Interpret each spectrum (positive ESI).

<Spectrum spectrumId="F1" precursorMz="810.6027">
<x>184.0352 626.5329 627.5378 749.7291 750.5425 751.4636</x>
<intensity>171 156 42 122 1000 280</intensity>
<ion>"" "" "" "" "C43H77NO7P+ (loss of C3H8O)" ""</ion>
</Spectrum>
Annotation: A weak lead: PC 38:4, C46H84NO8P, [M+H]+. Estimated probability 0.63. Observed at 1257 s.

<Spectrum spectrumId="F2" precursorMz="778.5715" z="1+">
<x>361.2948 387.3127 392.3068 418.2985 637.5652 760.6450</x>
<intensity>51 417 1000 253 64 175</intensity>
<ion>"" "C25H41NO2+•" "" "" "C40H78O3P+" ""</ion>
</Spectrum>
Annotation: The ion is C45H81NO7P+. Class: Glycerophospholipids. A better scan would help confirm this. Estimated probability 0.90. Observed at 1310 s.

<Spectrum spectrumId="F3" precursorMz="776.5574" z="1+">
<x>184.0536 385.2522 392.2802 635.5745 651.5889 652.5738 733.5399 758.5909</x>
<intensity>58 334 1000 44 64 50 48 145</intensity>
<ion>"" "C28H33O+" "C23H38NO4+" "C44H75O2+" "" "" "" ""</ion>
</Spectrum>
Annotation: Best ion formula, uncertain: C45H79NO7P+. A better scan would help confirm this. Estimated probability 0.67. Observed at 1291 s.

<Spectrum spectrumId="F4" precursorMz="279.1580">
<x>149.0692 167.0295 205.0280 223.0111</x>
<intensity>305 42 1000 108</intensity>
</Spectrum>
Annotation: The ion is C16H23O4+. A better scan would help confirm this. Some main peaks are unassigned, so the spectrum may be mixed. Observed at 1219 s.

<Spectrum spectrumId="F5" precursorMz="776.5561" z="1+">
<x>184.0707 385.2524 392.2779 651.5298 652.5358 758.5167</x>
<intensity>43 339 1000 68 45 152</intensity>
<ion>"" "C28H33O+" "C23H38NO4+" "" "" ""</ion>
</Spectrum>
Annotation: Best ion formula, uncertain: C45H79NO7P+. A better scan would help confirm this. Estimated probability 0.70. Observed at 1283 s.

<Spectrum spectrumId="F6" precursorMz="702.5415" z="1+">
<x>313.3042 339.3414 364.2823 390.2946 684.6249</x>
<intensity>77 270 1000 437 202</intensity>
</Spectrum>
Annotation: The ion is C39H77NO7P+. A better scan would help confirm this. Observed at 1299 s.

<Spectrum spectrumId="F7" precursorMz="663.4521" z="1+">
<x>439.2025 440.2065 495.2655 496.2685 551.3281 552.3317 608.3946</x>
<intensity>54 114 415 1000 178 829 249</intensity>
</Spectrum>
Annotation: Likely Tris(2,4-di-tert-butylphenyl)phosphate, CC(C)(C)c1ccc(OP(=O)(Oc2ccc(C(C)(C)C)cc2C(C)(C)C)Oc2ccc(C(C)(C)C)cc2C(C)(C)C)c(C(C)(C)C)c1 (C42H63O4P, [M+H]+). Observed at 1265 s.

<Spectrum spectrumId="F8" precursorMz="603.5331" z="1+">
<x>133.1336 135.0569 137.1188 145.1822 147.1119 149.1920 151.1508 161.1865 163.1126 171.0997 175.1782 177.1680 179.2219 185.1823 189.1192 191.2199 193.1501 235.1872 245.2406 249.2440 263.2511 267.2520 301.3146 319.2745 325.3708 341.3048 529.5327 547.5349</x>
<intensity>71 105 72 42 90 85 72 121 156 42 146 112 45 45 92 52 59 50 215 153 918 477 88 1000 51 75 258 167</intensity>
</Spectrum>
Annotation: Best ion formula, uncertain: C39H71O4+. Observed at 1270 s.

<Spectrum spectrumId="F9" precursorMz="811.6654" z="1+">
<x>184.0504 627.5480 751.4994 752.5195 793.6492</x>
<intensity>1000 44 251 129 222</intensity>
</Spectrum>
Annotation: Best ion formula, uncertain: C47H92N2O6P+. A better scan would help confirm this. Observed at 1324 s.

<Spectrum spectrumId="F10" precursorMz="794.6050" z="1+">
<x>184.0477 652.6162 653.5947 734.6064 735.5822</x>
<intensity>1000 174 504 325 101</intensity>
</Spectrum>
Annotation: Best ion formula, uncertain: C46H85NO7P+. A better scan would help confirm this. Observed at 1241 s.

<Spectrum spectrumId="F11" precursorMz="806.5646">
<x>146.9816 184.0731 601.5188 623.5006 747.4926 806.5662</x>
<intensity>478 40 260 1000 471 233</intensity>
<ion>"C2H5NaO4P+" "" "C39H69O4+" "" "C41H73NaO8P+ (loss of C3H9N)" "C44H82NNaO8P+ (precursor)"</ion>
</Spectrum>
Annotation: Probably PC 36:3, C44H82NO8P, as [M+Na]+. Estimated probability 0.84. Observed at 1174 s.

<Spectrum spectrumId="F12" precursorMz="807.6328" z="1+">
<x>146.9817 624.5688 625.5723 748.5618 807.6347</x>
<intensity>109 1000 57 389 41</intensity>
<ion>"C2H5NaO4P+" "" "" "C42H80NNaO6P+ (loss of C3H9N)" "C45H89N2NaO6P+ (precursor)"</ion>
</Spectrum>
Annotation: A weak lead: SM 40:2;O2, C45H89N2O6P, [M+Na]+. Estimated probability 0.51. Observed at 1332 s.

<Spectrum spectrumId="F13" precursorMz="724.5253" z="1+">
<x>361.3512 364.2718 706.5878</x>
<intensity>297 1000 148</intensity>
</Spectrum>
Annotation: Best ion formula, uncertain: C41H75NO7P+. Class: Glycerophospholipids. A better scan would help confirm this. Estimated probability 0.83. Observed at 1202 s.

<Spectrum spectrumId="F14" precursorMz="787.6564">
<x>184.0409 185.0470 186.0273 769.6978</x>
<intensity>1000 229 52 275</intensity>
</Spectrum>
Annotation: Best ion formula, uncertain: C45H90N2O6P+. The selected precursor is its M+2 isotope peak. Observed at 1329 s.

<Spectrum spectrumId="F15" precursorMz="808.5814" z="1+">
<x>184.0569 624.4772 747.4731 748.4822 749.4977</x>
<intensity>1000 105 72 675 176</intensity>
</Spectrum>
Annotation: Best ion formula, uncertain: C46H83NO8P+. A better scan would help confirm this. Observed at 1165 s.

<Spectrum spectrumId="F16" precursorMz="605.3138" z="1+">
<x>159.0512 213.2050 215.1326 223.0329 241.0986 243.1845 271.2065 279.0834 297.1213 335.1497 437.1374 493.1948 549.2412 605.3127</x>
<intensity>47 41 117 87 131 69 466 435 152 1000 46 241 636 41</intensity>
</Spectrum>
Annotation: The ion is C33H51O6P2+. A better scan would help confirm this. Observed at 1220 s.

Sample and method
Organism: Homo sapiens
Mass spectrometer: LTQ Velos ETD
Method: LC-MS/MS lipidomics positive mode
Material: blood plasma
Clinical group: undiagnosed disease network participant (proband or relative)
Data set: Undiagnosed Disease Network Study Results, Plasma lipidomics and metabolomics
